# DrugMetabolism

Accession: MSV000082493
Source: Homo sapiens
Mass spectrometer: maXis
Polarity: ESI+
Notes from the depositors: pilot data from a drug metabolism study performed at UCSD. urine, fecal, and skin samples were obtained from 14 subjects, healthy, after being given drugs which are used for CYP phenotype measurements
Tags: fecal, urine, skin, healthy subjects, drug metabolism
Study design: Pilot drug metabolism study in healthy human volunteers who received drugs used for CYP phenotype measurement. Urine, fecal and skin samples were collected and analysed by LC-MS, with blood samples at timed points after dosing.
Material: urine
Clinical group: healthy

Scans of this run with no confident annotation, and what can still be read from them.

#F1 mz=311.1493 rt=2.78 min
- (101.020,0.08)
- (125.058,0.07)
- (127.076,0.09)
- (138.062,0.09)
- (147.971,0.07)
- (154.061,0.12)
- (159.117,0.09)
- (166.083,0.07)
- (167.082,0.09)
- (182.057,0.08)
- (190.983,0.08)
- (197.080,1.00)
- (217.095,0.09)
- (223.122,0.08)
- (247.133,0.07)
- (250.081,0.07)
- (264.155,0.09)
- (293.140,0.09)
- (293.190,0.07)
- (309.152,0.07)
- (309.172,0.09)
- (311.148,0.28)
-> Tentative composition C16H23O6+.
Fragment ions: 311.148 C16H23O6+ (precursor); 293.140 C16H21O5+; 247.133 C15H19O3+; 197.080 C10H13O4+; 159.117 C12H15+; 127.076 C7H11O2+; 125.058 C7H9O2+

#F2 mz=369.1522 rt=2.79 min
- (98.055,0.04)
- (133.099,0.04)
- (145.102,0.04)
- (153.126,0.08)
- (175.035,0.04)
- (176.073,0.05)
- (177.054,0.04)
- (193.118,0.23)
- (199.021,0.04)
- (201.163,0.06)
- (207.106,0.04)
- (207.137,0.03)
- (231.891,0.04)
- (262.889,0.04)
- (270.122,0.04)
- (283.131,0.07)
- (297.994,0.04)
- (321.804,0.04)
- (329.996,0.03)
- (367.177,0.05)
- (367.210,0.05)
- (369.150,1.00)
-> Tentative composition C16H26NaO8+.

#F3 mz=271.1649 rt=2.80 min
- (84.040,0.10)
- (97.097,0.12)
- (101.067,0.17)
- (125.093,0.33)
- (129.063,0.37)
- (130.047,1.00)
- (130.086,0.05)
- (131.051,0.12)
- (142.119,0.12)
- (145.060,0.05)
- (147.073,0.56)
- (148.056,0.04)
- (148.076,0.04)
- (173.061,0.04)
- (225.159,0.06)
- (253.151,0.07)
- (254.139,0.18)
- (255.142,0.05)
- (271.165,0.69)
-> Ion formula C13H23N2O4+; adduct and structure open. A better scan would help confirm this. Much of the strong signal is not assigned to this ion.

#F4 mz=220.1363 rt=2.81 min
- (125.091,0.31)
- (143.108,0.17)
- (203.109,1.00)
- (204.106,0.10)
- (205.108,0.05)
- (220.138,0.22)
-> Tentative composition C10H22NO2S+. Another ion of the same compound would help confirm this.
Fragment ions: 220.138 C10H22NO2S+ (precursor); 204.106 C9H18NO2S+; 203.109 C10H19O2S+

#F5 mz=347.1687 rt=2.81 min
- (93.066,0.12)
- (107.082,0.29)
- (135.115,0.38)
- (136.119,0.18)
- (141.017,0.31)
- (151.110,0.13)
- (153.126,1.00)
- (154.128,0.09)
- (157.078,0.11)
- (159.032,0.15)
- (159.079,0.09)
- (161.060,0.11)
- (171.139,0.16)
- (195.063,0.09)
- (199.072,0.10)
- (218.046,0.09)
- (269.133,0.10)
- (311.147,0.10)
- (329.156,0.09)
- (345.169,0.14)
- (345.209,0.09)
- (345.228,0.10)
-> Tentative composition C16H27O8+.
Fragment ions: 329.156 C16H25O7+; 311.147 C16H23O6+; 161.060 C10H9O2+; 159.079 C11H11O+; 153.126 C10H17O+; 151.110 C10H15O+; 141.017 C6H5O4+; 135.115 C10H15+

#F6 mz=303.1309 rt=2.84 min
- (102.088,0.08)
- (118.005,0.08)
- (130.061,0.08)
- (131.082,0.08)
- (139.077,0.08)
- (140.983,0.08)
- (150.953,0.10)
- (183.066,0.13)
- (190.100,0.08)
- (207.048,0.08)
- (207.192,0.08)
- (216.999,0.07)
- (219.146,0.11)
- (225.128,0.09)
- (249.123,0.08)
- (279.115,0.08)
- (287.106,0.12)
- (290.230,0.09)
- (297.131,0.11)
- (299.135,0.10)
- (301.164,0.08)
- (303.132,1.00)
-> Ion formula C14H20N2NaO4+; adduct and structure open. Another ion of the same compound would help confirm this.

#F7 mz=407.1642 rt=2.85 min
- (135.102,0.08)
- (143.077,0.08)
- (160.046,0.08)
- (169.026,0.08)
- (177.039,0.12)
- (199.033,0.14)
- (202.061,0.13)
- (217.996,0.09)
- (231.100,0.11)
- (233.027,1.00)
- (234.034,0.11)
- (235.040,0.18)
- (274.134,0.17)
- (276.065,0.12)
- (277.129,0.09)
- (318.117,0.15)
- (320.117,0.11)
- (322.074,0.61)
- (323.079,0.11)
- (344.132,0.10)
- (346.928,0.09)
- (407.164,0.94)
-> Ranked ion formulas (unconfirmed): C20H27N2O5S+, score 0.11. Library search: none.

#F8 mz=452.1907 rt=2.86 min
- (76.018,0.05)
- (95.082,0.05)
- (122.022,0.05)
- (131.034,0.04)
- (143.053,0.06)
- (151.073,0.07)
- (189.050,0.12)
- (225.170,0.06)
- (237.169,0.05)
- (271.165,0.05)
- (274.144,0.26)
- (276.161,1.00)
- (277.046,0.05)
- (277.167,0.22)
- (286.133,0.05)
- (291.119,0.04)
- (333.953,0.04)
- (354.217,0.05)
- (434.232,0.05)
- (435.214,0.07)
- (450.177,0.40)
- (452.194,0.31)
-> Tentative composition C22H30NO9+. A better scan would help confirm this.

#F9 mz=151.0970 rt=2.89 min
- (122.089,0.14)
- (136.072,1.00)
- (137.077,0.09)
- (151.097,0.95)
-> Tentative composition C7H11N4+.

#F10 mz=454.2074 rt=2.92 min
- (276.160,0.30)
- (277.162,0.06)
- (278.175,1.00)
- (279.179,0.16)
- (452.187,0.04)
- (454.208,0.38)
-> C22H32NO9+; most likely C22H31NO9 as [M+H]+. No structure assigned. A better scan would help confirm this.
Possible structures for C22H31NO9 [M+H]+ (probability): O=C(O)C1OC(Oc2cc(CCCCC(=O)N3CCCCC3)ccc2O)C(O)C(O)C1O (in silico), p=7%; O=C(O)C1OC(Oc2ccc(CCCCC(=O)N3CCCCC3)cc2O)C(O)C(O)C1O (in silico), p=7%; something else, p=86%
Fragment ions: 454.208 C22H32NO9+ (precursor); 278.175 C16H24NO3+; 276.160 C16H22NO3+

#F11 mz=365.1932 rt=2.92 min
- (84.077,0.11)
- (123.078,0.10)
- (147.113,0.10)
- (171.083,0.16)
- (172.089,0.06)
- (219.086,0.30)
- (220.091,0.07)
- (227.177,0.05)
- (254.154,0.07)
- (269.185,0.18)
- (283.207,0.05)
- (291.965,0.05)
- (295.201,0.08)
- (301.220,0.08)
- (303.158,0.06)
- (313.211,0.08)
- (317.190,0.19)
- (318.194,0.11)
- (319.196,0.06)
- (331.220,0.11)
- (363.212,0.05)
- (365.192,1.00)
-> Tentative composition C20H29O6+. The call may need more than this one scan.

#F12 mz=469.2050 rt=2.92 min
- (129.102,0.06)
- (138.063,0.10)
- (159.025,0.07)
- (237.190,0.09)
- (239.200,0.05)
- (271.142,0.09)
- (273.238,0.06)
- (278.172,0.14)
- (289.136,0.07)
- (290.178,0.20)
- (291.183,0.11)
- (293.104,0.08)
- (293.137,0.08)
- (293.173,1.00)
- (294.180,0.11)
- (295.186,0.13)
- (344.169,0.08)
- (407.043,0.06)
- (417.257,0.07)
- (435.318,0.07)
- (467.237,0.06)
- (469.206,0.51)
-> Tentative composition C21H34NaO10+. A better scan would help confirm this.
Fragment ions: 469.206 C21H34NaO10+ (precursor); 295.186 C15H28NaO4+; 239.200 C15H27O2+; 159.025 C4H8NaO5+

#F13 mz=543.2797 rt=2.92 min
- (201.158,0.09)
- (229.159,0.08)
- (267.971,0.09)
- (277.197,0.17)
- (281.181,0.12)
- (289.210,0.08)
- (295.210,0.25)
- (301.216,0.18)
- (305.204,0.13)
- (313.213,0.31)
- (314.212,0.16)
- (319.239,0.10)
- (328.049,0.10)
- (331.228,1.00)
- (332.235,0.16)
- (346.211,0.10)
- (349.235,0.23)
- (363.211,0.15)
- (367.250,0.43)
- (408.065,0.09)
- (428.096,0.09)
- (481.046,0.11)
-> Tentative composition C27H43O11+.
Possible structures for C27H42O11 [M+H]+ (probability): Cortolone-3-glucuronide, CC12CC(OC3OC(C(=O)O)C(O)C(O)C3O)CCC1CCC1C2C(=O)CC2(C)C1CCC2(O)C(O)CO, p=10%; CC12CCC(OC3OC(C(=O)O)C(O)C(O)C3O)CC1CCC1C2C(=O)CC2(C)C1CCC2(O)C(O)CO, p=4%; something else, p=86%
Fragment ions: 367.250 C21H35O5+; 363.211 C21H31O5+; 349.235 C21H33O4+; 331.228 C21H31O3+; 319.239 C24H31+; 313.213 C21H29O2+; 301.216 C20H29O2+; 295.210 C14H31O6+; 277.197 C14H29O5+; 229.159 C16H21O+

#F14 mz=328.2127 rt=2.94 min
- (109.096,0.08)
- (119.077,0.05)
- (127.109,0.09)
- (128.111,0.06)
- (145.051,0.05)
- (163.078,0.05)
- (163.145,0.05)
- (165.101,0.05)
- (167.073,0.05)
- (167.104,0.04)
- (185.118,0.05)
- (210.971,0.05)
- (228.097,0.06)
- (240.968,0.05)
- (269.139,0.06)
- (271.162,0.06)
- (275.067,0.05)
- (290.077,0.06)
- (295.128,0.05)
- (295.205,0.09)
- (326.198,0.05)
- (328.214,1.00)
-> Tentative composition C17H30NO5+. A better scan would help confirm this.

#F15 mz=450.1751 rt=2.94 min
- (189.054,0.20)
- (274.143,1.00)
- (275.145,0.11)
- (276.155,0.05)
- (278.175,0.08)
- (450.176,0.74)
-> C22H28NO9+; most likely C22H27NO9 as [M+H]+. No structure assigned. A better scan would help confirm this.
Possible structures for C22H27NO9 [M+H]+ (probability): O=C(O)C1OC(Oc2cc(C=CC=CC(=O)N3CCCCC3)ccc2O)C(O)C(O)C1O, p=16%; O=C(O)C1OC(Oc2ccc(C=CC=CC(=O)N3CCCCC3)cc2O)C(O)C(O)C1O (in silico), p=5%; something else, p=79%
Fragment ions: 450.176 C22H28NO9+ (precursor); 278.175 C16H24NO3+; 274.143 C16H20NO3+; 189.054 C11H9O3+
